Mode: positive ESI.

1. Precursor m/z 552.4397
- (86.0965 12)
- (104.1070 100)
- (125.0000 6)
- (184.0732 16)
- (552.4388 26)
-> A weak lead: LPC O-21:0, C29H62NO6P, [M+H]+. (p = 0.69). Retention 7.3 min.
Peak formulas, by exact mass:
- 86.0965 = C5H12N+
- 104.1070 = C5H14NO+
- 125.0000 = C2H6O4P+
- 552.4388 = C29H63NO6P+ (precursor)

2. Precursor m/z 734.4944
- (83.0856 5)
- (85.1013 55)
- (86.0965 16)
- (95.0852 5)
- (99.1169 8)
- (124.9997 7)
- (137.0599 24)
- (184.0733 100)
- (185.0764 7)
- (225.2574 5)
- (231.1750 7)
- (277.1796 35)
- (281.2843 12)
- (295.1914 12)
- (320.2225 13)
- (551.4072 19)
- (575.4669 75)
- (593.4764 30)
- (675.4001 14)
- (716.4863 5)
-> Ion formula probably C38H73NO10P+. Likely class: Glycerophospholipids. (p = 0.71). Retention 6.9 min.
Peak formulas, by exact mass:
- 83.0856 = C6H11+
- 85.1013 = C6H13+
- 86.0965 = C5H12N+
- 95.0852 = C7H11+
- 99.1169 = C7H15+
- 124.9997 = C2H6O4P+
- 137.0599 = C8H9O2+
- 225.2574 = C16H33+
- 231.1750 = C16H23O+
- 277.1796 = C17H25O3+
- 281.2843 = C19H37O+
- 295.1914 = C17H27O4+
- 320.2225 = C19H30NO3+
- 551.4072 = C29H60O7P+
- 575.4669 = C36H63O5+
- 593.4764 = C36H65O6+
- 716.4863 = C38H71NO9P+

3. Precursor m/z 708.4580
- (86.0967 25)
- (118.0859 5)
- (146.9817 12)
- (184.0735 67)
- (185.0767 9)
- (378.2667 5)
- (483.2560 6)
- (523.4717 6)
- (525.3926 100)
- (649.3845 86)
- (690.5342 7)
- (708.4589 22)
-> Precursor loses C3H9N to 649.3845. Fragments with one fitting formula: 118.0859 C5H12NO2+, 86.0967 C5H12N+. Formula: undetermined. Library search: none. Retention 6.8 min.

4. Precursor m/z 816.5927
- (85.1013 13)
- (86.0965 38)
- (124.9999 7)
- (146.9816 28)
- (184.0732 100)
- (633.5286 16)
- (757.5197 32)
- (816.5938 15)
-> Ion formula probably C46H84NNaO7P+. (p = 0.57). Retention 8.0 min.
Peak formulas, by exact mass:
- 85.1013 = C6H13+
- 86.0965 = C5H12N+
- 146.9816 = C2H5NaO4P+
- 816.5938 = C46H84NNaO7P+ (precursor)

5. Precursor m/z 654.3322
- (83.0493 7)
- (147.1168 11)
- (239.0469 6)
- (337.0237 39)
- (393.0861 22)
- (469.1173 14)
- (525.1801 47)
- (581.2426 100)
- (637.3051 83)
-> [M+NH4]+ of C33H50O8P2; best candidate, uncertain: CC(C)(C)c1ccc(OP2(=O)OCC3(CO2)COP(=O)(Oc2ccc(C(C)(C)C)cc2C(C)(C)C)OC3)c(C(C)(C)C)c1. Likely class: Organic phosphoric acids and derivatives. (p = 0.66). Retention 7.3 min.
Structure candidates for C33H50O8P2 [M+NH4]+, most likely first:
- CC(C)(C)c1ccc(OP2(=O)OCC3(CO2)COP(=O)(Oc2ccc(C(C)(C)C)cc2C(C)(C)C)OC3)c(C(C)(C)C)c1: 66%
- other: 34%
Peak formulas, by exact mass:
- 83.0493 = C5H7O+
- 147.1168 = C11H15+
- 239.0469 = C11H12O4P+
- 337.0237 = C11H15O8P2+
- 393.0861 = C15H23O8P2+
- 469.1173 = C21H27O8P2+
- 525.1801 = C25H35O8P2+
- 581.2426 = C29H43O8P2+
- 637.3051 = C33H51O8P2+

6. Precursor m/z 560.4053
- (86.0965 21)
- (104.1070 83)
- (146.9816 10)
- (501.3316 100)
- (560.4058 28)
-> A weak lead: LPC O-20:0, C28H60NO6P, [M+Na]+. (p = 0.52). Retention 6.8 min.
Peak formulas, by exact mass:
- 86.0965 = C5H12N+
- 104.1070 = C5H14NO+
- 146.9816 = C2H5NaO4P+
- 501.3316 = C25H51NaO6P+
- 560.4058 = C28H60NNaO6P+ (precursor)

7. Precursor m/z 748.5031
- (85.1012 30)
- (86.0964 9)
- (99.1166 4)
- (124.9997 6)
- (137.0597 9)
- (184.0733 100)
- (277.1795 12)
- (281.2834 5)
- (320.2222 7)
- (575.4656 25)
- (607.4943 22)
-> Fragments with one fitting formula: 86.0964 C5H12N+, 85.1012 C6H13+. Formula: undetermined. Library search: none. Retention 8.0 min.

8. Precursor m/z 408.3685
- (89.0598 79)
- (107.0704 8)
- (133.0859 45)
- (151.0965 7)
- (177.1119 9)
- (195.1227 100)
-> Tentatively 2-[2-[2-(2-tetradecoxyethoxy)ethoxy]ethoxy]ethanol, CCCCCCCCCCCCCCOCCOCCOCCOCCO or a related isomer (C22H46O5, [M+NH4]+). Likely class: Organooxygen compounds. (p = 0.64). Retention 6.8 min.
Structure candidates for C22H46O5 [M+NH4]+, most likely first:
- 2-[2-[2-(2-tetradecoxyethoxy)ethoxy]ethoxy]ethanol, CCCCCCCCCCCCCCOCCOCCOCCOCCO: 64%
- other: 36%
Peak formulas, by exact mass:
- 107.0704 = C4H11O3+
- 151.0965 = C6H15O4+
- 195.1227 = C8H19O5+

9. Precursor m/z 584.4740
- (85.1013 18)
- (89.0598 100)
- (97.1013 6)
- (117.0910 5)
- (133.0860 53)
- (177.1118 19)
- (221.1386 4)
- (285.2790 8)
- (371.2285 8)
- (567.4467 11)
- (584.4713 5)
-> Tentatively CCCCCCCCCCCCCCOCCOCCOCCOCCOCCOCCOCCOCCO or a related isomer (C30H62O9, [M+NH4]+). Likely class: Organooxygen compounds. (p = 0.65). Retention 6.8 min.
Structure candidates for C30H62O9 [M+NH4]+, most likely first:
- CCCCCCCCCCCCCCOCCOCCOCCOCCOCCOCCOCCOCCO: 65%
- other: 35%
Peak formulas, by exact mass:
- 85.1013 = C6H13+
- 89.0598 = C4H9O2+
- 97.1013 = C7H13+
- 117.0910 = C6H13O2+
- 133.0860 = C6H13O3+
- 177.1118 = C8H17O4+
- 221.1386 = C10H21O5+
- 285.2790 = C18H37O2+
- 371.2285 = C16H35O9+
- 567.4467 = C30H63O9+
- 584.4713 = C30H66NO9+ (precursor)

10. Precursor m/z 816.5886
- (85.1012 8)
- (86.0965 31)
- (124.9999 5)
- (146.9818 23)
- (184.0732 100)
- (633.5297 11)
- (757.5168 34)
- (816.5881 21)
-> Ion formula probably C46H84NNaO7P+. (p = 0.73). Retention 8.0 min.
Peak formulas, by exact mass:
- 85.1012 = C6H13+
- 86.0965 = C5H12N+
- 146.9818 = C2H5NaO4P+
- 757.5168 = C43H75NaO7P+
- 816.5881 = C46H84NNaO7P+ (precursor)

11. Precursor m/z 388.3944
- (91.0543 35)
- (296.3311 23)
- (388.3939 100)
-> Tentatively N-Benzyldimethylstearyl ammonium, CCCCCCCCCCCCCCCCCC[N+](C)(C)Cc1ccccc1 or a related isomer (C27H50N, [M]+). Likely class: Benzene and substituted derivatives. (p = 0.60). Retention 7.2 min.
Structure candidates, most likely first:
- N-Benzyldimethylstearyl ammonium, CCCCCCCCCCCCCCCCCC[N+](C)(C)Cc1ccccc1 as [M]+: 60%
- N-benzyl-18-methylnonadecan-1-amine, CC(C)CCCCCCCCCCCCCCCCCNCc1ccccc1 as [M+H]+: 8%
- other: 32%
Peak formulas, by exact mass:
- 91.0543 = C7H7+
- 296.3311 = C20H42N+
- 388.3939 = C27H50N+ (precursor)

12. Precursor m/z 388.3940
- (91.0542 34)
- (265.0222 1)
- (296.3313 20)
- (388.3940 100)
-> Tentatively N-Benzyldimethylstearyl ammonium, CCCCCCCCCCCCCCCCCC[N+](C)(C)Cc1ccccc1 or a related isomer (C27H50N, [M]+). Likely class: Benzene and substituted derivatives. (p = 0.66). Retention 7.6 min.
Structure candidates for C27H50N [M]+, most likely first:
- N-Benzyldimethylstearyl ammonium, CCCCCCCCCCCCCCCCCC[N+](C)(C)Cc1ccccc1: 66%
- benzyl-methyl-octyl-undecylazanium, CCCCCCCCCCC[N+](C)(CCCCCCCC)Cc1ccccc1: 4%
- benzyl-dimethyl-(16-methylheptadecyl)azanium, CC(C)CCCCCCCCCCCCCCC[N+](C)(C)Cc1ccccc1: 3%
- other: 27%
Peak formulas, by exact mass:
- 91.0542 = C7H7+
- 296.3313 = C20H42N+
- 388.3940 = C27H50N+ (precursor)

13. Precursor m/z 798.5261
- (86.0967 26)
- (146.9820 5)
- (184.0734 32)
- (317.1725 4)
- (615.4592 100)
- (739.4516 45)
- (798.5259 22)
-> Ion formula probably C41H78NNaO10P+. Retention 7.1 min.
Peak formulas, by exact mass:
- 86.0967 = C5H12N+
- 146.9820 = C2H5NaO4P+
- 739.4516 = C38H69NaO10P+
- 798.5259 = C41H78NNaO10P+ (precursor)

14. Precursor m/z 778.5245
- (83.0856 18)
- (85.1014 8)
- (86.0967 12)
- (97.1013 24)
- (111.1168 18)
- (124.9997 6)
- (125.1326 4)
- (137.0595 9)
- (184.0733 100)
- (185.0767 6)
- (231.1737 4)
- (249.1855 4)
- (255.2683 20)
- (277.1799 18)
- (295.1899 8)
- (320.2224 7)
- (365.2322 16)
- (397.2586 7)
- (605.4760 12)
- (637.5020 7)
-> Fragments with one fitting formula: 111.1168 C8H15+, 97.1013 C7H13+, 86.0967 C5H12N+, 85.1014 C6H13+, 83.0856 C6H11+. Formula: undetermined. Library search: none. Retention 7.5 min.

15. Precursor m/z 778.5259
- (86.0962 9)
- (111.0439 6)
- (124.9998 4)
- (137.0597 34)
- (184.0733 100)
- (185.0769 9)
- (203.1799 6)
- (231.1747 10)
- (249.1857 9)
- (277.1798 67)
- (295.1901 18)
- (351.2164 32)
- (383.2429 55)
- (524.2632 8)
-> Fragments with one fitting formula: 111.0439 C6H7O2+, 86.0962 C5H12N+. Formula: undetermined. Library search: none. Retention 7.8 min.

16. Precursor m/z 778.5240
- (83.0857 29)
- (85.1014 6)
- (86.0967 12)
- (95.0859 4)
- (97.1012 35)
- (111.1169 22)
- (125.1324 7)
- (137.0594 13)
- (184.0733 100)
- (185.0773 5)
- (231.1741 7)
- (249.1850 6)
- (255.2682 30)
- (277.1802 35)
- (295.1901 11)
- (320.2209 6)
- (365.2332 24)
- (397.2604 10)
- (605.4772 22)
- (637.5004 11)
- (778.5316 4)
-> Fragments with one fitting formula: 125.1324 C9H17+, 111.1169 C8H15+, 97.1012 C7H13+, 86.0967 C5H12N+, 85.1014 C6H13+, 83.0857 C6H11+. Formula: undetermined. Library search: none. Retention 7.5 min.

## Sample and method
Source: Tunicata
Acquired on: Q Exactive
Preparation in this study: Frozen tunicate tissue extracted with dichloromethane-methanol (2:1); reverse phase C18 LC, ESI positive, Q Exactive.
Extract: dichloromethane-methanol (2:1)
Method: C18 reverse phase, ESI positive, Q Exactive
Strain: Didemnum sp - Yellow
Material: tunicate tissue
Title: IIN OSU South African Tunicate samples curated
